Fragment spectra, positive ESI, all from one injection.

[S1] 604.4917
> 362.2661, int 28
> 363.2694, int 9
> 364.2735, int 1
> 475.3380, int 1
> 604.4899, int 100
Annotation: Likely formula C35H67NO5 ([M+Na]+, ion C35H67NNaO5+). Eluted at 11.2 min.

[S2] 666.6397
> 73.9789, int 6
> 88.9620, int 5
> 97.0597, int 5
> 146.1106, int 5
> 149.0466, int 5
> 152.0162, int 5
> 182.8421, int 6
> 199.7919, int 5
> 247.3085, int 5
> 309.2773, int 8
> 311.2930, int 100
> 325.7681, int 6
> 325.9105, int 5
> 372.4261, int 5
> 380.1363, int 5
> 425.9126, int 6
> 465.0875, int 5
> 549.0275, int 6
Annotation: Ion formula probably C42H84NO4+. Confidence 0.74. Eluted at 12.2 min.
Peak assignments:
- m/z 309.2773 C20H37O2+
- m/z 311.2930 C20H39O2+

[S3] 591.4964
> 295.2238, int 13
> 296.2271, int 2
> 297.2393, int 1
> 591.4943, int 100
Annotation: Ion formula probably C35H68NaO5+. Confidence 0.51. Eluted at 12.3 min.
Peak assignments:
- m/z 295.2238 C16H32NaO3+
- m/z 297.2393 C16H34NaO3+
- m/z 591.4943 C35H68NaO5+ precursor

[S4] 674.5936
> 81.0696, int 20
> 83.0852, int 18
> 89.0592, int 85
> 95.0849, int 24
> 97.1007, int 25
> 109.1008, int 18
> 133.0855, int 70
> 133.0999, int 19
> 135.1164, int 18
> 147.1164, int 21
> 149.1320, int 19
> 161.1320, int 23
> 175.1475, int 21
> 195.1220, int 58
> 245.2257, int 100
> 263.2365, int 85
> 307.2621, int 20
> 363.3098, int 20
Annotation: Fragments with one fitting formula: 161.1320 C12H17+, 149.1320 C11H17+, 147.1164 C11H15+, 135.1164 C10H15+, 133.0855 C6H13O3+, 109.1008 C8H13+, 97.1007 C7H13+, 95.0849 C7H11+, 89.0592 C4H9O2+, 83.0852 C6H11+, 81.0696 C6H9+. Often a marker: 133.0855 (polyethylene glycol unit), 89.0592 (polyethylene glycol unit); isomers are possible. Eluted at 11.4 min.

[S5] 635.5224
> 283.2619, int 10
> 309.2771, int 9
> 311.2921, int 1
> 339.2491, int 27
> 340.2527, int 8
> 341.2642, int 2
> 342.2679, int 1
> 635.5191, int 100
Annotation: Tentative formulas, best first: C37H72NaO6+ (75% of fragment height). Eluted at 11.7 min.

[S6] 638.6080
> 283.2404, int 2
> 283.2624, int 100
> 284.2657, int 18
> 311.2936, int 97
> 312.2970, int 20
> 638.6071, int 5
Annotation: Ion formula probably C40H80NO4+. Confidence 0.85. Eluted at 11.9 min.
Peak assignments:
- m/z 283.2624 C18H35O2+
- m/z 311.2936 C20H39O2+
- m/z 638.6071 C40H80NO4+ precursor

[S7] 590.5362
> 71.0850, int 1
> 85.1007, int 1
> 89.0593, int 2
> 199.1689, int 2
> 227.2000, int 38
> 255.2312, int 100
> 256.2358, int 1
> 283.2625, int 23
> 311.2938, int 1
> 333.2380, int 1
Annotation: Likely formula C34H68O6 ([M+NH4]+, ion C34H72NO6+). Likely class: Fatty Acyls. Confidence 0.75. Eluted at 11.3 min.
Peak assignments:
- m/z 227.2000 C14H27O2+
- m/z 255.2312 C16H31O2+
- m/z 283.2625 C18H35O2+
Chance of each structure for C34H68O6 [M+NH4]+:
- CCCCCCCCCCCCCC(=O)OCCOCCOCCOCCOCCCCCCCCCCCC (in silico) 9%
- dodecyl 4-[2-[2-(2-dodecoxyethoxy)ethoxy]ethoxy]butanoate, CCCCCCCCCCCCOCCOCCOCCOCCCC(=O)OCCCCCCCCCCCC 3%
- none of these 88%

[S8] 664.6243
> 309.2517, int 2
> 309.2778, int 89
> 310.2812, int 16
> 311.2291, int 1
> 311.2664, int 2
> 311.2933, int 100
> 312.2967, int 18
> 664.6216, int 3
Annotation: Tentative formulas, best first: C42H82NO4+ (62% of fragment height). If C42H82NO4+: main product ions: 311.2933 C20H39O2+, 309.2778 C20H37O2+. Eluted at 11.6 min.

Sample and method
Instrument: LTQ Orbitrap Elite
Sample metadata: run type: pooled QC
Data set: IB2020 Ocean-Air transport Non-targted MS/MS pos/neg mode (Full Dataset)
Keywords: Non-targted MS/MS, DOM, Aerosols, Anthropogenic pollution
